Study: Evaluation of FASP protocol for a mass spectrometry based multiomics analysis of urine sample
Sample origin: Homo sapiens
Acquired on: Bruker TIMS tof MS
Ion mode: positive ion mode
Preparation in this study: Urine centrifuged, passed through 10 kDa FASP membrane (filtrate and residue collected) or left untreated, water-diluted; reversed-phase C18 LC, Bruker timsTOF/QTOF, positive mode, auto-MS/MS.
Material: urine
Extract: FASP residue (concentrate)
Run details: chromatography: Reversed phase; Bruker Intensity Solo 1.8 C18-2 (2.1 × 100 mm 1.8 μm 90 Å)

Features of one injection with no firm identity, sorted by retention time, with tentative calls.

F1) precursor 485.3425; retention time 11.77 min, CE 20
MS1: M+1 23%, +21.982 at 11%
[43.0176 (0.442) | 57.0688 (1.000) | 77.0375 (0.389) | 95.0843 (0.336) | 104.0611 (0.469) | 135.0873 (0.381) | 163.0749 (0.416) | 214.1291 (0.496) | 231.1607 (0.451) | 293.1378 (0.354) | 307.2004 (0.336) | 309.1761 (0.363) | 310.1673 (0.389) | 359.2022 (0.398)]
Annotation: Ion formula probably C27H49O7+. A better scan would help confirm this.

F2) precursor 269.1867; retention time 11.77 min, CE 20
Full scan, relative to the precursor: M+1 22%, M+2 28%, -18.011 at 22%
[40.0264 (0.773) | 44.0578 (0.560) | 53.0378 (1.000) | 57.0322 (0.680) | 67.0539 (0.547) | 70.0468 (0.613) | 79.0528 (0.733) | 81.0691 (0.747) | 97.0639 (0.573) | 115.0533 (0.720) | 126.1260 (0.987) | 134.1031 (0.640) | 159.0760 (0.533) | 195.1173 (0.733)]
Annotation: Small ions: 97.0639 C6H9O+, 81.0691 C6H9+, 67.0539 C5H7+, 53.0378 C4H5+.

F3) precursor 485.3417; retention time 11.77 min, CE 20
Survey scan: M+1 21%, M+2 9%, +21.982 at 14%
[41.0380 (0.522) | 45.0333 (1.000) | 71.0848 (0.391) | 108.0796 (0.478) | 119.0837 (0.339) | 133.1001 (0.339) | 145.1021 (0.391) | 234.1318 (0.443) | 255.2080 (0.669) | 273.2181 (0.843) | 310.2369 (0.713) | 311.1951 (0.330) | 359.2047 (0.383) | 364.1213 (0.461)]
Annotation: Ion formula probably C27H49O7+. A better scan would help confirm this.

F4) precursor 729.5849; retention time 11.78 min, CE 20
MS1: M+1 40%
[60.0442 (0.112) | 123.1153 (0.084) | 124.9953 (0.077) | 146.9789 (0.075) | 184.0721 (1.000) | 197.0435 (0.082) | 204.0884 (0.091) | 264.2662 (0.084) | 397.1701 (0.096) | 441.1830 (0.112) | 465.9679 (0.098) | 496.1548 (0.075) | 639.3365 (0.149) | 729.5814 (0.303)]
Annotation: Likely formula C41H81N2O6P ([M+H]+, ion C41H82N2O6P+).
Peak assignments: 729.5814 = C41H82N2O6P+ precursor; 264.2662 = C18H34N+; 184.0721 = C5H15NO4P+; 123.1153 = C9H15+; 60.0442 = C2H6NO+

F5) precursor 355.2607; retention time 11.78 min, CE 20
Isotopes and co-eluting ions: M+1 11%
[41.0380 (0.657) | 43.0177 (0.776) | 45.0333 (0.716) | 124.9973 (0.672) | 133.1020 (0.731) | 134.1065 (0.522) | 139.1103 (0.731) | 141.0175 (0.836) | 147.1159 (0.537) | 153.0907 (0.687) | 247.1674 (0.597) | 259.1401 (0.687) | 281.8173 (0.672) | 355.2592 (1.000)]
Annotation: Small ions: 147.1159 C11H15+, 141.0175 C6H5O4+, 139.1103 C9H15O+, 45.0333 C2H5O+, 43.0177 C2H3O+, 41.0380 C3H5+.

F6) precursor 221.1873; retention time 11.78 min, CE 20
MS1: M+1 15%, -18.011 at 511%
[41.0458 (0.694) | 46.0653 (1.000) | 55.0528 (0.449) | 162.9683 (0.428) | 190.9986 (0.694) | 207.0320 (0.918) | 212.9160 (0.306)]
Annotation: Ion formula probably C15H25O+. A better scan would help confirm this. Much of the strong signal is not assigned to this ion.

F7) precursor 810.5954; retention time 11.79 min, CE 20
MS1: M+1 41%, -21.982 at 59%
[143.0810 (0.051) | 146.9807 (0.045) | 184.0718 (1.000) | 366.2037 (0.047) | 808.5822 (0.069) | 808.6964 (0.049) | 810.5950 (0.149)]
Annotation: Likely formula C46H84NO8P ([M+H]+, ion C46H85NO8P+). A better scan would help confirm this.
Peak assignments: 810.5950 = C46H85NO8P+ precursor; 366.2037 = C23H28NO3+; 184.0718 = C5H15NO4P+

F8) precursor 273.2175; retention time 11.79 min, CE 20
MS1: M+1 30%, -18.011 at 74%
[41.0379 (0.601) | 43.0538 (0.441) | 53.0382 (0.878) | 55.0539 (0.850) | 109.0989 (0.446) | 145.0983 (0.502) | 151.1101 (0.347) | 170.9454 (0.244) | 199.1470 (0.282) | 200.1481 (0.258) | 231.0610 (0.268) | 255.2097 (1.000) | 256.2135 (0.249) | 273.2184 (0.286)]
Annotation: The ion is C19H29O+. A better scan would help confirm this.
Peak assignments: 273.2184 = C19H29O+ precursor; 255.2097 = C19H27+ loss of H2O; 199.1470 = C15H19+ loss of C4H10O; 151.1101 = C10H15O+; 55.0539 = C4H7+; 53.0382 = C4H5+; 43.0538 = C3H7+; 41.0379 = C3H5+

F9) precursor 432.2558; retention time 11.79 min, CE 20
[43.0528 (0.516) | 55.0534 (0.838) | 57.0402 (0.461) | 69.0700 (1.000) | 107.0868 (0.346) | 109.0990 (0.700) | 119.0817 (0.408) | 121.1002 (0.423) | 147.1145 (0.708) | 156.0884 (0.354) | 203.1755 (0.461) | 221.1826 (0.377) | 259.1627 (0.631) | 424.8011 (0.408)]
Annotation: Ion formula probably C21H38NO8+. A better scan would help confirm this. Much of the strong signal is not assigned to this ion.

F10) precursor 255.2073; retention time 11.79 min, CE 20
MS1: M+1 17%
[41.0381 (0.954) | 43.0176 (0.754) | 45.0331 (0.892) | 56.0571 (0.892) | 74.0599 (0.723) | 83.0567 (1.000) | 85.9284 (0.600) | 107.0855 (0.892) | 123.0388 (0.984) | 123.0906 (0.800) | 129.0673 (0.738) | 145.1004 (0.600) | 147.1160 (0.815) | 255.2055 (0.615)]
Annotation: Small ions: 147.1160 C11H15+, 123.0906 C7H11N2+, 74.0599 C3H8NO+, 45.0331 C2H5O+, 43.0176 C2H3O+, 41.0381 C3H5+.

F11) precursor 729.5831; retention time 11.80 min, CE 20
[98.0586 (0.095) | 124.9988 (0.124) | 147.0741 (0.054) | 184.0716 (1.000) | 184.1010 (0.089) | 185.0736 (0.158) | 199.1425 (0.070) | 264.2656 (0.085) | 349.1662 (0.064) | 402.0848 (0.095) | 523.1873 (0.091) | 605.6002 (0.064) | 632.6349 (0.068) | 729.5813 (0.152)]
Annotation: Likely the lipid SM 36:2;O2 (C41H81N2O6P, [M+H]+). The spectrum may be mixed.
Peak assignments: 729.5813 = C41H82N2O6P+ precursor; 199.1425 = C10H19N2O2+; 184.0716 = C5H15NO4P+; 124.9988 = C2H6O4P+; 98.0586 = C5H8NO+

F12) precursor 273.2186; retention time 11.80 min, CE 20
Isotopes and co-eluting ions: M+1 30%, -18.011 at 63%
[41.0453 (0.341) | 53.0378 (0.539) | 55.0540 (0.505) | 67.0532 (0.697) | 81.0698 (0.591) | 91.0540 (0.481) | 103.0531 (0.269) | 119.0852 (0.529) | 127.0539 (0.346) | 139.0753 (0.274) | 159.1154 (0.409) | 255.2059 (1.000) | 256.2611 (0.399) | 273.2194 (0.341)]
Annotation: The ion is C19H29O+.

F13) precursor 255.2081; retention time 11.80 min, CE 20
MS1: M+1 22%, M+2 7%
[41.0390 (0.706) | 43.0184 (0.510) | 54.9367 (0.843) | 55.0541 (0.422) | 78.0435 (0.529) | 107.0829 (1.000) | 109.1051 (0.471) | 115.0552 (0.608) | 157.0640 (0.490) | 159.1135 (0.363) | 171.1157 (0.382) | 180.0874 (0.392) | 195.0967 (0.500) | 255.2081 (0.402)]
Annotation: The ion is C19H27+. Another ion of the same compound would help confirm this. Much of the strong signal is not assigned to this ion.

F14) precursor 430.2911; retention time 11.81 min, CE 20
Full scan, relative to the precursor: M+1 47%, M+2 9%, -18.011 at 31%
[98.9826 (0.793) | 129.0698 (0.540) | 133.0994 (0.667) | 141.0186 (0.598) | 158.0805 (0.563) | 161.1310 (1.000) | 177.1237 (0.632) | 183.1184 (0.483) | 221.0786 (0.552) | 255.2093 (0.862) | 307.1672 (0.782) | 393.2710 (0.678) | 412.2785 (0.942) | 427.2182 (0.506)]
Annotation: Ion formula probably C26H40NO4+. Much of the strong signal is not assigned to this ion.

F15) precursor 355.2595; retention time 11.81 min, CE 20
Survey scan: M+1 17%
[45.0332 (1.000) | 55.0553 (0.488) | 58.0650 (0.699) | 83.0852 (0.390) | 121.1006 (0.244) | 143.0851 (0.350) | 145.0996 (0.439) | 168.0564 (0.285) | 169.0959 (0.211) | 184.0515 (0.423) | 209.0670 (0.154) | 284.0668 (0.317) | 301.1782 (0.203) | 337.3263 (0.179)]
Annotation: Ion formula probably C24H35O2+. Another ion of the same compound would help confirm this.
Peak assignments: 168.0564 = C12H8O+•; 145.0996 = C11H13+; 143.0851 = C11H11+; 121.1006 = C9H13+; 83.0852 = C6H11+; 45.0332 = C2H5O+

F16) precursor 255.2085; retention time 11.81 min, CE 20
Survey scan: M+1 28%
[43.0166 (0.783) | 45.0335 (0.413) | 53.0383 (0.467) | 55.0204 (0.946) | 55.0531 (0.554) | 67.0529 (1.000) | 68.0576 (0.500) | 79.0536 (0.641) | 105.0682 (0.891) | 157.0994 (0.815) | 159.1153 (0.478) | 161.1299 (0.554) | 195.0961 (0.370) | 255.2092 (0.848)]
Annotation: The ion is C19H27+. Another ion of the same compound would help confirm this.

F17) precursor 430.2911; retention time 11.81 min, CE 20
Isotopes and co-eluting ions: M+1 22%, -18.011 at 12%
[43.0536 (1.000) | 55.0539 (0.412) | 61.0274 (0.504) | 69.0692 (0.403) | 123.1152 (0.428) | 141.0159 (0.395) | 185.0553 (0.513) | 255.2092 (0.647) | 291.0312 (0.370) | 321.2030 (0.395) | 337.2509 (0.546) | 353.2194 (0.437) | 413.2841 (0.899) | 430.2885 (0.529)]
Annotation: Small ions: 69.0692 C5H9+, 55.0539 C4H7+, 43.0536 C3H7+.

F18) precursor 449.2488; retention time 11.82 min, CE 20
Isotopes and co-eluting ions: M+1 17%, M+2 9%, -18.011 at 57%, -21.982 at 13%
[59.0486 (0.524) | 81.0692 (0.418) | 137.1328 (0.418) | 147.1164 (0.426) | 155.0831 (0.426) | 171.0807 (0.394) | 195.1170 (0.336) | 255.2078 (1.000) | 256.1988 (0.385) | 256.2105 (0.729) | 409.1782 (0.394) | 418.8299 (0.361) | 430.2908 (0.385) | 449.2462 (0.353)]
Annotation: Small ions: 81.0692 C6H9+, 59.0486 C3H7O+.

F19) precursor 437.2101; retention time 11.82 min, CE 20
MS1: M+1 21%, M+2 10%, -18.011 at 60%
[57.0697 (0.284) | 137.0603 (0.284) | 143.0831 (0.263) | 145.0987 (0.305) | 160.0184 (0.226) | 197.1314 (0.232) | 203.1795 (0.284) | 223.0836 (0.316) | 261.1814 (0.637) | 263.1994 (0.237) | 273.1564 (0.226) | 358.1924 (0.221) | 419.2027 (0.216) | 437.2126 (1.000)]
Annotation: Ion formula probably C21H34NaO8+.

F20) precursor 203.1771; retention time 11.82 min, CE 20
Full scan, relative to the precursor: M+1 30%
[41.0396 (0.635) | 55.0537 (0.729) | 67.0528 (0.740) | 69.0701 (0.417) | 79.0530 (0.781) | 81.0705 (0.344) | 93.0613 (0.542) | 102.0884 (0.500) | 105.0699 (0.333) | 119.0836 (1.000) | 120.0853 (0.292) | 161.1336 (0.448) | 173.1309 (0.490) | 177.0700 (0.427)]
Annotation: Ion formula probably C15H23+. Possibly formed in the source.

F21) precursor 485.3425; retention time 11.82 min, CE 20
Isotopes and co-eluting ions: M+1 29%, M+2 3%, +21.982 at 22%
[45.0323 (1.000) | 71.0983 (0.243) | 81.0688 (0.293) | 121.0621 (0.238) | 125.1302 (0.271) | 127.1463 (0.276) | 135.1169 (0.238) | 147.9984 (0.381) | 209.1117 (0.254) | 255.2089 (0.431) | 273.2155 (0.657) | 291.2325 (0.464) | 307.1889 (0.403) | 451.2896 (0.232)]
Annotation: Ion formula probably C27H49O7+. A better scan would help confirm this. Much of the strong signal is not assigned to this ion.

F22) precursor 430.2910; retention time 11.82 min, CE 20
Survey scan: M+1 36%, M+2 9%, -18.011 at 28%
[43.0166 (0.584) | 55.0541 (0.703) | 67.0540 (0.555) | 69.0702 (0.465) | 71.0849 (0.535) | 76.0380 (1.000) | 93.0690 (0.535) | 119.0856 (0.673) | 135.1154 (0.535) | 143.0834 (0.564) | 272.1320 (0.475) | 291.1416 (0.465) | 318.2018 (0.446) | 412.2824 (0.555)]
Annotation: Ion formula probably C26H40NO4+.
Peak assignments: 412.2824 = C26H38NO3+ loss of H2O; 135.1154 = C10H15+; 119.0856 = C9H11+; 93.0690 = C7H9+; 76.0380 = C2H6NO2+; 71.0849 = C5H11+; 69.0702 = C5H9+; 67.0540 = C5H7+; 55.0541 = C4H7+; 43.0166 = C2H3O+

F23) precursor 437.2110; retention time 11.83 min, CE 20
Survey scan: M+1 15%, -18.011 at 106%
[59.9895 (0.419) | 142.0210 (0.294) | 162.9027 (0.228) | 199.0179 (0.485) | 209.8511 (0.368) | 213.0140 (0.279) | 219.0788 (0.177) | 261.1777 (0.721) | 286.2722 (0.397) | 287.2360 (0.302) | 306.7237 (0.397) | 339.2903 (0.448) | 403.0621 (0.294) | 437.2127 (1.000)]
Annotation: Ion formula probably C21H34NaO8+. Another ion of the same compound would help confirm this. Much of the strong signal is not assigned to this ion.

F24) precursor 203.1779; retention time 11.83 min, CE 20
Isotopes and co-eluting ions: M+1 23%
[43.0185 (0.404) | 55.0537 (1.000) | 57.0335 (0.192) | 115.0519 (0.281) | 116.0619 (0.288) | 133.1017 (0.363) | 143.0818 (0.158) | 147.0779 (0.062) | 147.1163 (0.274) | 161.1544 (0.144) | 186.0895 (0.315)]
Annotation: Losses from the precursor: C4H8 to 147.1163. Small ions: 55.0537 C4H7+.

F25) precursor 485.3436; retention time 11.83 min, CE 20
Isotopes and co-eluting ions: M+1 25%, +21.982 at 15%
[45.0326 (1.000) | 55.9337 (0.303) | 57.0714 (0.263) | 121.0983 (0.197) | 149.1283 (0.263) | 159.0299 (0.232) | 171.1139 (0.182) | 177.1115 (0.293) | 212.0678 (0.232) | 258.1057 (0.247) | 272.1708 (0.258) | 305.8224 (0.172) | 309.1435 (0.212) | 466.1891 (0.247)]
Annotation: Ion formula probably C27H49O7+. A better scan would help confirm this.

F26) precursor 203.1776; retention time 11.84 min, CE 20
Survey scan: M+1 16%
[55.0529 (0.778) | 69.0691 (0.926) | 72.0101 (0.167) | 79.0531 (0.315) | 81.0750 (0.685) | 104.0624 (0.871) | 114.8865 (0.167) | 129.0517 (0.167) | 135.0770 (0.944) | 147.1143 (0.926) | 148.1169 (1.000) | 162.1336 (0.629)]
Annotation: Ion formula probably C15H23+. Another ion of the same compound would help confirm this. Much of the strong signal is not assigned to this ion.

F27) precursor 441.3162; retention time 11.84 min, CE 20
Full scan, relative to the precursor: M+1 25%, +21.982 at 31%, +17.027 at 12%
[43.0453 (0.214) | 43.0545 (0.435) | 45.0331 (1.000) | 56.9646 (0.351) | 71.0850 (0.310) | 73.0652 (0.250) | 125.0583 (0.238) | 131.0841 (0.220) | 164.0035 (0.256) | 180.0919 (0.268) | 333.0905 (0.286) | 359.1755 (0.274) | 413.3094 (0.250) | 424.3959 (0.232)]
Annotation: Small ions: 131.0841 C10H11+, 125.0583 C7H9O2+, 71.0850 C5H11+, 45.0331 C2H5O+.

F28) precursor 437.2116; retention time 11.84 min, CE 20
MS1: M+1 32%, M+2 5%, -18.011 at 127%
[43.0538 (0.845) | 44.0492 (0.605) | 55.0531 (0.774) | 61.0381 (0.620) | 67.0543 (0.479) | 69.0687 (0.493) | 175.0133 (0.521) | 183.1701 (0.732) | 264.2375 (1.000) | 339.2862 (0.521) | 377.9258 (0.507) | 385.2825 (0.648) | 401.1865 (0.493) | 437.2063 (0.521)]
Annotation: Small ions: 44.0492 C2H6N+, 43.0538 C3H7+.

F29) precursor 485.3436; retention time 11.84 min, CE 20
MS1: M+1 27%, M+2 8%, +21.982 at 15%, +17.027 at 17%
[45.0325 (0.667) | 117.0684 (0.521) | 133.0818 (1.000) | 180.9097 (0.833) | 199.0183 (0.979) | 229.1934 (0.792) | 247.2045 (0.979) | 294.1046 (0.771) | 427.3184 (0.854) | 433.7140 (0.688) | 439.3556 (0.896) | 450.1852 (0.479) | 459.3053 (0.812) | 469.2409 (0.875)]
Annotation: Ion formula probably C27H49O7+. A better scan would help confirm this. Much of the strong signal is not assigned to this ion.
